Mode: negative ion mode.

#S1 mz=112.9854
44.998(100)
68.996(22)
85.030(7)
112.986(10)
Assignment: The ion is C2F3O2-. Some main peaks are unassigned, so the spectrum may be mixed. Eluted at 363 s. Energy setting: 30.

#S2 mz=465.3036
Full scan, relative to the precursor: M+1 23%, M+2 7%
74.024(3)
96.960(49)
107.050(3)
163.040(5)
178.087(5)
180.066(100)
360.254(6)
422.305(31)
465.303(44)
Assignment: The ion is C27H45O4S-. A better scan would help confirm this. Some main peaks are unassigned, so the spectrum may be mixed. Eluted at 363 s. Energy setting: 30.

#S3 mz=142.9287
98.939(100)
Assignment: Likely inorganic or metal-containing ion. A better scan would help confirm this. Estimated probability 0.78. Eluted at 363 s. Energy setting: 30.

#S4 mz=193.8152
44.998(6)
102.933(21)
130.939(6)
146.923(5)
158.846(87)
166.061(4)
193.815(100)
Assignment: Likely inorganic or metal-containing ion. Estimated probability 0.80. Eluted at 364 s. Energy setting: 30.

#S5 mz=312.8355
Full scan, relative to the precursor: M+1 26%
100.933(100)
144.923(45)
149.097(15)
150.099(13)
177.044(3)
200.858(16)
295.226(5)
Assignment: Likely inorganic or metal-containing ion. Estimated probability 0.80. Eluted at 365 s. Energy setting: 30.

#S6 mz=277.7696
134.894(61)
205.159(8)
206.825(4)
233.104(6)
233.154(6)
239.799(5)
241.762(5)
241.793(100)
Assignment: Likely inorganic or metal-containing ion. Estimated probability 0.80. Eluted at 365 s. Energy setting: 30.

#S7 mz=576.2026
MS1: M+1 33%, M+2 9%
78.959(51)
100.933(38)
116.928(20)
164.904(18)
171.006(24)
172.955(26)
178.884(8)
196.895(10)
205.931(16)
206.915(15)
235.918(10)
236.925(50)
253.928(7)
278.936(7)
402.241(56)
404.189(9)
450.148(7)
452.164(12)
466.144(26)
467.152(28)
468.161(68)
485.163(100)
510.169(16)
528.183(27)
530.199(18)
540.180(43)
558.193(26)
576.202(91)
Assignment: Ranked ion formulas (unconfirmed): C25H39NO10PS- (83% of fragment height). Losses from the precursor: 2 H2O to 540.180. Eluted at 365 s. Energy setting: 30.

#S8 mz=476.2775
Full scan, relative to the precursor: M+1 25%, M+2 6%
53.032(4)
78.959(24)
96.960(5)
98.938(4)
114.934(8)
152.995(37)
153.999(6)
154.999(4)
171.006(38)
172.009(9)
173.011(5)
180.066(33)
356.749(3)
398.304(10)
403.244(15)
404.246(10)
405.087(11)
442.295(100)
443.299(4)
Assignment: The ion is C23H43NO7P-. A better scan would help confirm this. Eluted at 365 s. Energy setting: 30.

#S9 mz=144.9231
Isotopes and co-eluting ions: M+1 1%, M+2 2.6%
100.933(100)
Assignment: Likely inorganic or metal-containing ion. A better scan would help confirm this. Estimated probability 0.78. Eluted at 366 s. Energy setting: 30.

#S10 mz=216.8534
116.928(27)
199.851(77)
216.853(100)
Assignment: Likely inorganic or metal-containing ion. Estimated probability 0.80. Eluted at 367 s. Energy setting: 30.

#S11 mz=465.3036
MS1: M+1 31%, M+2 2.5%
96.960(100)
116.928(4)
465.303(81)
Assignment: [M-H]- of C27H46O4S; a weak lead is cholesterol sulfate, CC(C)CCCC(C)C1CCC2C3CC=C4CC(OS(=O)(=O)O)CCC4(C)C3CCC12C or something close to it. Likely class: Steroids and steroid derivatives. Estimated probability 0.66. Eluted at 367 s. Energy setting: 30.
Fragment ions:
- m/z 96.960 HO4S-
- m/z 465.303 precursor
Possible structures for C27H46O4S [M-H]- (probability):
- 33% cholesterol sulfate, CC(C)CCCC(C)C1CCC2C3CC=C4CC(OS(=O)(=O)O)CCC4(C)C3CCC12C
- 3% CC(CCC(C)(C)C)C1CCC2C3CC=C4CC(OS(=O)(=O)O)CCC4(C)C3CCC12C
- 64% not listed

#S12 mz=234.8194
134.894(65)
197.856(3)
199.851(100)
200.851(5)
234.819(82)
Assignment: Likely inorganic or metal-containing ion. Estimated probability 0.80. Eluted at 367 s. Energy setting: 30.

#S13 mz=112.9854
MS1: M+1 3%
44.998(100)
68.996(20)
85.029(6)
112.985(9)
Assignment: The ion is C2F3O2-. Some main peaks are unassigned, so the spectrum may be mixed. Eluted at 367 s. Energy setting: 30.

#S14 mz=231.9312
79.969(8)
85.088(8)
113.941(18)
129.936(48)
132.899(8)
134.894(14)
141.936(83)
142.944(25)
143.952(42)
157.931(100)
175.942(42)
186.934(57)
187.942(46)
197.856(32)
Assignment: Likely inorganic or metal-containing ion. Estimated probability 0.80. Eluted at 367 s. Energy setting: 30.

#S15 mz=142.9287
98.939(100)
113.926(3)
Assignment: Likely inorganic or metal-containing ion. Estimated probability 0.80. Eluted at 368 s. Energy setting: 30.

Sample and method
Species: Mus musculus
Mass spectrometer: Thermo Orbitrap Exploris 120
Sample metadata: strain: C57BL/6J; dose: 24 mg/kg; time: 8 weeks; extract: 80% methanol-water; material: ileal contents; treatment: sodium fluoride (gavage)
Data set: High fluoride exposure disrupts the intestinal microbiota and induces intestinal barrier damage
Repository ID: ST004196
